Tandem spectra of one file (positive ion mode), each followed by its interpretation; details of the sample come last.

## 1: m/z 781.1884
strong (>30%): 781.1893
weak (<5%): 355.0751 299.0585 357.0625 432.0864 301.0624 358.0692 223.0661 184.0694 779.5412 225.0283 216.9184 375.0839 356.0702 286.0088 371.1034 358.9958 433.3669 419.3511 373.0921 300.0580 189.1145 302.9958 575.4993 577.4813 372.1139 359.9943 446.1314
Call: Reads as siloxane background ion. A better scan would help confirm this. Confidence 0.93. Observed at 534 s.

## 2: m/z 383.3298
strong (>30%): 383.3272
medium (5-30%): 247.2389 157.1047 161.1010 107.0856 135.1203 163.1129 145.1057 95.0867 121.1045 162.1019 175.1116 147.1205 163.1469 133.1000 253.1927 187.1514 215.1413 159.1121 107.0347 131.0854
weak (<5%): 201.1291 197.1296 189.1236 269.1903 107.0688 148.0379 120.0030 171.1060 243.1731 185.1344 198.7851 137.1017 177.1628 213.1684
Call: Small ions: 163.1129 C11H15O+, 131.0854 C10H11+, 107.0856 C8H11+, 95.0867 C7H11+. Observed at 543 s.

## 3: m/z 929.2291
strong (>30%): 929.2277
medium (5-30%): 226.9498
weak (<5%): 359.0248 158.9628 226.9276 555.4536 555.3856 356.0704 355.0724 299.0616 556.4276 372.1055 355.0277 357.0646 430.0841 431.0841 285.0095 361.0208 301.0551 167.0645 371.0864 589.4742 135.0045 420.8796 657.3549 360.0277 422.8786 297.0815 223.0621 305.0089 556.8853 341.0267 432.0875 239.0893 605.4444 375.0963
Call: Reads as siloxane background ion. A better scan would help confirm this. Confidence 0.93. Observed at 581 s.

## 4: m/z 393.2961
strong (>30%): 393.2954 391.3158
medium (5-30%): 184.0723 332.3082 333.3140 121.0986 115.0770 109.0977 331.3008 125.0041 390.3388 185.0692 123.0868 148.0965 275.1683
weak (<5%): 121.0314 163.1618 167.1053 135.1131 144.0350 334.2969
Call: Tentative composition C22H42NaO4+. A better scan would help confirm this. Observed at 505 s.

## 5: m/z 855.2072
strong (>30%): 855.2067 [precursor]
weak (<5%): 355.0659 784.4780 299.0626 [C9H15O11+] 357.0652 356.0746 226.9476 359.0288 [C6H15O17+] 785.4903 373.0921 300.0705 301.0555 167.0514 361.0233 372.1048 225.0602 [C7H13O8+] 223.0658 786.4850 239.0935 [C12H15O5+] 429.1017 374.1024 [C19H18O8+•] 542.2653 285.0161 287.0085 360.0268 226.0515 446.1319 513.4191
Call: Tentative composition C42H40NaO18+. A better scan would help confirm this. Confidence 0.74. Observed at 556 s.

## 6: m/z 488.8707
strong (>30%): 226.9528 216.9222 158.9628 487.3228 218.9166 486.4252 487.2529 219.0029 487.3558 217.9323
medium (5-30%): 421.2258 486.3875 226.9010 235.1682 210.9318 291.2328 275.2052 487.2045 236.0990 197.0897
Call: Reads as inorganic or metal-containing ion. A better scan would help confirm this. Confidence 0.68. Observed at 572 s.

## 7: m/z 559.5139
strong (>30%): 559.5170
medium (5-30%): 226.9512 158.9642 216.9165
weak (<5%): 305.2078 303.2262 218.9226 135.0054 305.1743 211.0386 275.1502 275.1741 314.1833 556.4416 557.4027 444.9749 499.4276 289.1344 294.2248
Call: Reads as inorganic or metal-containing ion. A better scan would help confirm this. Confidence 0.76. Observed at 589 s.

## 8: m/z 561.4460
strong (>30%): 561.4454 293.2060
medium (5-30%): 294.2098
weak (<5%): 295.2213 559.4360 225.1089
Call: Candidate ion formulas, none certain: C30H61N2O7+ (100% of fragment height). Observed at 548 s.

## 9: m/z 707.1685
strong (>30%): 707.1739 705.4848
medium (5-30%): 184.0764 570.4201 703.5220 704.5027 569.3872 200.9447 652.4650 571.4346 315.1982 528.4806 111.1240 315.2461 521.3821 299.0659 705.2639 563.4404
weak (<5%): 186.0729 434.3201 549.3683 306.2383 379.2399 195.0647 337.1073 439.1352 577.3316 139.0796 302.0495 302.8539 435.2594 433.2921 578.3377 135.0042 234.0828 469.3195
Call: Reads as siloxane background ion. A better scan would help confirm this. Confidence 0.93. Observed at 514 s.

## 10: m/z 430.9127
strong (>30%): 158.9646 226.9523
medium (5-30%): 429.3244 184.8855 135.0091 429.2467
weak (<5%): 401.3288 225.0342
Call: Reads as inorganic or metal-containing ion. Confidence 0.80. Observed at 555 s.

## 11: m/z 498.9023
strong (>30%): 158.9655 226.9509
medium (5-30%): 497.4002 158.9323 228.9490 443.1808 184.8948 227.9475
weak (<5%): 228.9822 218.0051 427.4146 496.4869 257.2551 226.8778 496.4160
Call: Reads as inorganic or metal-containing ion. Confidence 0.80. Observed at 565 s.

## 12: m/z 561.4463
strong (>30%): 561.4470 [precursor] 305.2080 [C17H30NaO3+]
medium (5-30%): 306.2144 559.4547
weak (<5%): 293.2118 [C18H29O3+] 158.9638 155.0305 [C5H8NaO4+] 218.9175 559.3771 307.2143 183.0581 226.9515 253.0968 197.0808 475.3690 291.1997 491.3722 491.4179 135.0012 305.0972 231.0829 219.0923 239.0929 251.1298 263.1667 160.0406 292.1949 290.9860 242.8211 306.1724 183.1766 176.0678 306.1024 559.3191
Call: Tentative composition C33H62NaO5+. Observed at 571 s.

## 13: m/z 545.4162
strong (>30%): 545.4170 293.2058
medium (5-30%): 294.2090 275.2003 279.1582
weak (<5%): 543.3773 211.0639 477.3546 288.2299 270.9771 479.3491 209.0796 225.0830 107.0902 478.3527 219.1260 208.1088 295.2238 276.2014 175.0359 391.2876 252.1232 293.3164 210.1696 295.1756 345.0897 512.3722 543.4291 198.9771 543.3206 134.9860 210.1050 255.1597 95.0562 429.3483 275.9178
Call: Tentative composition C32H58NaO5+. A better scan would help confirm this. Observed at 508 s.

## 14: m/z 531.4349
strong (>30%): 531.4348 [precursor] 275.1987 [C16H28NaO2+]
medium (5-30%): 158.9648 276.2028
weak (<5%): 226.9506 135.0046 [C5H4NaO3+] 275.1259 226.9196 225.0732 529.4572 529.3847 529.4209 157.0016 257.9156 294.9381 200.9505 277.1951 222.1454 391.3414 247.1705 164.9160 180.0067 237.1071 324.9040 528.4108 529.3320 127.0137
Call: C32H60NaO4+; most likely C32H60O4 as [M+Na]+. No structure assigned. A better scan would help confirm this. Confidence 0.77. Observed at 569 s.
Chance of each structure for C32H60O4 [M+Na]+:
8-hexadecanoyloxyhexadec-9-enoic acid, CCCCCCC=CC(CCCCCCC(=O)O)OC(=O)CCCCCCCCCCCCCCC, p=13%
CCCCCCCCCCCCCCCC(=O)OC1(C)CCCC(C)(C)C1CCC(C)CC(=O)OC (in silico), p=4%
other, p=83%

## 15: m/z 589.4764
strong (>30%): 589.4802 [precursor]
medium (5-30%): 321.2399 [C18H34NaO3+] 293.2095 211.0941 [C9H16NaO4+] 587.4865 225.1039 587.4297 294.2067
weak (<5%): 226.9535 322.2372 253.1423 216.9173 295.2012 335.2133 197.0734 421.3356 531.4588 405.3365 335.2618 586.6006 252.8703 375.2742 226.0900 239.1269 280.1789 377.3076 [C24H41O3+] 195.1646 158.9680 184.8864 451.2367 162.0618 323.2479 158.9445 586.4675 323.1955 403.3309
Call: C35H66NaO5+; most likely C35H66O5 as [M+Na]+. No structure assigned. A better scan would help confirm this. Confidence 0.84. Observed at 570 s.

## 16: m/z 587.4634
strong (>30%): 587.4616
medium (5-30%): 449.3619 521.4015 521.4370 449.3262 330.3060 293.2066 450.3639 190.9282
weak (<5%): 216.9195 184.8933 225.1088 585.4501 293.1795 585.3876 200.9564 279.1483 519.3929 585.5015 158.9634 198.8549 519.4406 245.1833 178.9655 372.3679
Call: Tentative composition C35H64NaO5+. Another ion of the same compound would help confirm this. Observed at 540 s.

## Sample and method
Source given for the study: animalia
Instrument: maXis
Preparation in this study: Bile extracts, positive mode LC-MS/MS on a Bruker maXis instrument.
Material: bile
Method: positive mode LC-MS/MS, maXis
Project: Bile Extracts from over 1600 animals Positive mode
Tags: Bile Acids, Animals, Bile Salts
